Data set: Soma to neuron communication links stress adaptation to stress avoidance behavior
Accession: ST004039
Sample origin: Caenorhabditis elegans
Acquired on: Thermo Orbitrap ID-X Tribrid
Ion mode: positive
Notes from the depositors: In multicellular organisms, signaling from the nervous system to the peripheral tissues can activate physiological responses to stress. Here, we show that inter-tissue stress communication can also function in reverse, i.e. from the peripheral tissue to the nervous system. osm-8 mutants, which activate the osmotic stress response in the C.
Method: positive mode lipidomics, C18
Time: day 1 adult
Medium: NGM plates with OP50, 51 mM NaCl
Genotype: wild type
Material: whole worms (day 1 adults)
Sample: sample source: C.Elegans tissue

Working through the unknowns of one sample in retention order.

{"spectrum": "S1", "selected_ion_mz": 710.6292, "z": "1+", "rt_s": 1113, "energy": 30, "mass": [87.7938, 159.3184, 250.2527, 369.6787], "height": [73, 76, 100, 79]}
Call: Tentative composition C43H84NO6+. A better scan would help confirm this. Much of the strong signal is not assigned to this ion.

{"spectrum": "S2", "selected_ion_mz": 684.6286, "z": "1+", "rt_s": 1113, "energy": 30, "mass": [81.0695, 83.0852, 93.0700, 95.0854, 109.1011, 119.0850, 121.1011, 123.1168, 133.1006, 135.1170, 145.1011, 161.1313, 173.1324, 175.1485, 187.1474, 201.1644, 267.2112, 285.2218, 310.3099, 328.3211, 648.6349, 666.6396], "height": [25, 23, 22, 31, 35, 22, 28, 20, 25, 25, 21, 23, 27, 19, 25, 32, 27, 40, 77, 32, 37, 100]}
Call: Tentative composition C45H82NO3+. This spectrum alone may not be enough to confirm it. (p = 0.73)

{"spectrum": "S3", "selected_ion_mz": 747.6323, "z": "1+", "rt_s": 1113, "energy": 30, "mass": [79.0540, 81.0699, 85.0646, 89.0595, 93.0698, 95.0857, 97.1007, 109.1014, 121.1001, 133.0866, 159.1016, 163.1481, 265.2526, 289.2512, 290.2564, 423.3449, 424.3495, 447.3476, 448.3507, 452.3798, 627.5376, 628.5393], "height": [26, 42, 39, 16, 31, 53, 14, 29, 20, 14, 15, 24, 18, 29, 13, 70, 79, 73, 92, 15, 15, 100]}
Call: Tentative composition C46H84NO6+.

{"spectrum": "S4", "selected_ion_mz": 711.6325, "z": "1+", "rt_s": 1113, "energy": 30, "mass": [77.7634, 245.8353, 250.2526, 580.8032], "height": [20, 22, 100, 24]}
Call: Tentative composition C43H84NO6+. The selected precursor is its M+1 isotope peak. (p = 0.74) The spectrum may be mixed.

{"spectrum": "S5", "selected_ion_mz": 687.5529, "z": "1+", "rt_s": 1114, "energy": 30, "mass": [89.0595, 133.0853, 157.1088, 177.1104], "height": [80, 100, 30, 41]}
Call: Tentative composition C41H76NaO6+.

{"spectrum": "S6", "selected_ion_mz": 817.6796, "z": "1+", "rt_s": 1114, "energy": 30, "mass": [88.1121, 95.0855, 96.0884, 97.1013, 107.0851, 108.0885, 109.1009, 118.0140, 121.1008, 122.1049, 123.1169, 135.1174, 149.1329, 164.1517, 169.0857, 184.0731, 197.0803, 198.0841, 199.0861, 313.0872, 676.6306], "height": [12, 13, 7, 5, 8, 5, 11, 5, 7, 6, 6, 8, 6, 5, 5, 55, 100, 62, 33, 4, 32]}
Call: Fragments with one fitting formula: 169.0857 C9H13O3+, 123.1169 C9H15+, 121.1008 C9H13+, 109.1009 C8H13+, 107.0851 C8H11+, 95.0855 C7H11+, 88.1121 C5H14N+.

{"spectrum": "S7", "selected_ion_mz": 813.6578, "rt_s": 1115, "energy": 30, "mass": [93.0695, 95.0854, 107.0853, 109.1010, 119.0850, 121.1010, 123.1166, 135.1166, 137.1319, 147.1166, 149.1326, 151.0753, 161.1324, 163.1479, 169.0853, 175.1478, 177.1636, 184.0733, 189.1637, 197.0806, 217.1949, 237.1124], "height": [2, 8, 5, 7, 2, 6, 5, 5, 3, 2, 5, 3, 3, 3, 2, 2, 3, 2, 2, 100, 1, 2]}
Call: Fragments with one fitting formula: 121.1010 C9H13+, 109.1010 C8H13+, 95.0854 C7H11+.

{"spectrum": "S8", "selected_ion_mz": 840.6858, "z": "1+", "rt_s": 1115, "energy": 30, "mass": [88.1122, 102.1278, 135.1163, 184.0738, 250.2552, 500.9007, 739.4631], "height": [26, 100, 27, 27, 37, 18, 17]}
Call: Fragments with one fitting formula: 135.1163 C10H15+, 102.1278 C6H16N+, 88.1122 C5H14N+.

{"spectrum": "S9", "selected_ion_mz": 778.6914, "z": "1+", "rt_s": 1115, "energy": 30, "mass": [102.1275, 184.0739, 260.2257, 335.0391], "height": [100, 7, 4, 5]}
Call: Tentative composition C48H92NO6+. (p = 0.79)

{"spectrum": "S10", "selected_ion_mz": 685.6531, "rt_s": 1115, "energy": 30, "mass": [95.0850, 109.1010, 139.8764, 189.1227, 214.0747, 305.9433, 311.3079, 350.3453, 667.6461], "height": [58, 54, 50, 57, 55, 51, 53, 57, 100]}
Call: Tentative composition C42H86NO5+. The selected precursor is its M+1 isotope peak. The spectrum may be mixed.

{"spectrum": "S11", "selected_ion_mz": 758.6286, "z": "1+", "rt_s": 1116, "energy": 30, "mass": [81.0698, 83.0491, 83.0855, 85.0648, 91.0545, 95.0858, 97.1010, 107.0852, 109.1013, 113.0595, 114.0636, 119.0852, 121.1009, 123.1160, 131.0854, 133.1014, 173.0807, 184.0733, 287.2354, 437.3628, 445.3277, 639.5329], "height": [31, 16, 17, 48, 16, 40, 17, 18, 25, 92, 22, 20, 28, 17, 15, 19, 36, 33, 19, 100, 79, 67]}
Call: Fragments with one fitting formula: 173.0807 C8H13O4+, 121.1009 C9H13+, 119.0852 C9H11+, 113.0595 C6H9O2+, 109.1013 C8H13+, 95.0858 C7H11+, 85.0648 C5H9O+, 81.0698 C6H9+.

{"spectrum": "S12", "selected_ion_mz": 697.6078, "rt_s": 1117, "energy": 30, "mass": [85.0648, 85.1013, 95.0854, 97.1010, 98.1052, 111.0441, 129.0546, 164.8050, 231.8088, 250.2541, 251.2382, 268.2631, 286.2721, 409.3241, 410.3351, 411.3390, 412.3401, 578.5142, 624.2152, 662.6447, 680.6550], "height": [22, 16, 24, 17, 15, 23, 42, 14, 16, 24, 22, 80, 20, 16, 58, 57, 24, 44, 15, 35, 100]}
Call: Tentative composition C41H81N2O6+. This ion alone may not settle the call.

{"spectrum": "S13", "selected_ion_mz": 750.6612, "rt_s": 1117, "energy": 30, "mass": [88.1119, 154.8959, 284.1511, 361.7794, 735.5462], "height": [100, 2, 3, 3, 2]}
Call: Tentative formulas, best first: C46H88NO6+, score 0.29. Fragments with one fitting formula: 88.1119 C5H14N+. The spectrum may be mixed.

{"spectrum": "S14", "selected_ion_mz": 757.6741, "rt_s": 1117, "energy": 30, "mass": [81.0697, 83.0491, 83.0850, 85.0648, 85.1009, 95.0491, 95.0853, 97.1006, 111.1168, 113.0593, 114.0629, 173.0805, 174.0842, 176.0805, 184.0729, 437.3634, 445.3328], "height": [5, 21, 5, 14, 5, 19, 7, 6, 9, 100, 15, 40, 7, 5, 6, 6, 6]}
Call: Tentative composition C45H90NO7+. The selected precursor is its M+1 isotope peak. (p = 0.69)

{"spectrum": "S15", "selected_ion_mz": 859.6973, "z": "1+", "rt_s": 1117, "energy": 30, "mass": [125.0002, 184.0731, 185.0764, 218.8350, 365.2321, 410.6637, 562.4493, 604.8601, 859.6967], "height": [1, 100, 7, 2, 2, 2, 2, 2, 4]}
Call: Probably PC 41:1, C49H96NO8P, as [M+H]+. The selected precursor is its M+1 isotope peak. (p = 0.71)

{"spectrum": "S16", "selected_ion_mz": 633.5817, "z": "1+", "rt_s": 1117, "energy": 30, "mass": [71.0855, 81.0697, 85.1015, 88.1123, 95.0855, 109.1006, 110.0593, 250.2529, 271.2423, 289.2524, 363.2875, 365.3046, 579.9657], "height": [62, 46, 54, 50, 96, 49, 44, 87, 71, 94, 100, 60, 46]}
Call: Peaks explained: 289.2524 C20H33O+, 271.2423 C20H31+, 95.0855 C7H11+, 71.0855 C5H11+. Tentative composition C41H77O4+. (p = 0.62)

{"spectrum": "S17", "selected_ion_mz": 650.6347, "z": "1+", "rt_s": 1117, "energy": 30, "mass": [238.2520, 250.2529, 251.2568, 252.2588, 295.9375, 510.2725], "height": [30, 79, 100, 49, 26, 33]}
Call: Tentative composition C42H82NO3+. The selected precursor is its M+2 isotope peak. The spectrum may be mixed.

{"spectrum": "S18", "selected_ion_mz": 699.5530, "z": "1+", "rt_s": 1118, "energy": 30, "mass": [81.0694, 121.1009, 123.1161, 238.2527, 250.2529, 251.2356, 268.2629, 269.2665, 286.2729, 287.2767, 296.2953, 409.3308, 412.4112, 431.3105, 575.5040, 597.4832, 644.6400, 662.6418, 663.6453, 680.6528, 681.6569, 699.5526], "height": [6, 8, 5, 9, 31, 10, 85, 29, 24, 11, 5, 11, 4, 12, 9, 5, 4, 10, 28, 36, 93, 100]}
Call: Tentative composition C42H76NaO6+. A better scan would help confirm this. Much of the strong signal is not assigned to this ion. The spectrum may be mixed.

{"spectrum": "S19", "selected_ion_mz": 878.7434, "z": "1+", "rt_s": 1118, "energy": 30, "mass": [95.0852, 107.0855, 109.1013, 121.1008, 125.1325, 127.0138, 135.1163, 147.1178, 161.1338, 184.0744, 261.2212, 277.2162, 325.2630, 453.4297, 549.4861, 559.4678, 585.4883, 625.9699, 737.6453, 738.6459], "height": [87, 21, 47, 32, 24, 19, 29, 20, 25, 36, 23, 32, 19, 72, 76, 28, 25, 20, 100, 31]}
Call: Fragments with one fitting formula: 135.1163 C10H15+, 125.1325 C9H17+, 121.1008 C9H13+, 109.1013 C8H13+, 107.0855 C8H11+, 95.0852 C7H11+.

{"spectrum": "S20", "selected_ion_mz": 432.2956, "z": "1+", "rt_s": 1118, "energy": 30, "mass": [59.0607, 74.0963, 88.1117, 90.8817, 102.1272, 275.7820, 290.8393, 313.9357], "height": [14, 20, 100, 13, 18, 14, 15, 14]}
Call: Main product ions: 102.1272 C6H16N+, 88.1117 C5H14N+, 74.0963 C4H12N+. Tentative composition C22H42NO7+. (p = 0.72) The spectrum may be mixed.
Structure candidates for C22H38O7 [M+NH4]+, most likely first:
  Ascorbyl palmitate, CCCCCCCCCCCCCCCC(=O)OCC(O)C1OC(=O)C(O)=C1O: 0.14
  none of these: 0.86

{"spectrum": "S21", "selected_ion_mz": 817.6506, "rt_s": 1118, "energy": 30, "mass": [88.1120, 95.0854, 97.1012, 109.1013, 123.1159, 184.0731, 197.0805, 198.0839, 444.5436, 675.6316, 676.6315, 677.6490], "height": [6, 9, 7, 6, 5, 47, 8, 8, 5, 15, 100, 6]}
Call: Composition C46H91NO8P+; not identified further. The selected precursor is its M+1 isotope peak.

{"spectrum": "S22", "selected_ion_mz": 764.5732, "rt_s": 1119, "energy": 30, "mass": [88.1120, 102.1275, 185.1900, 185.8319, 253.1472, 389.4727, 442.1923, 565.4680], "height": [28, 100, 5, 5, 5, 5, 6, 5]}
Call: Fragments with one fitting formula: 102.1275 C6H16N+, 88.1120 C5H14N+. The spectrum may be mixed.
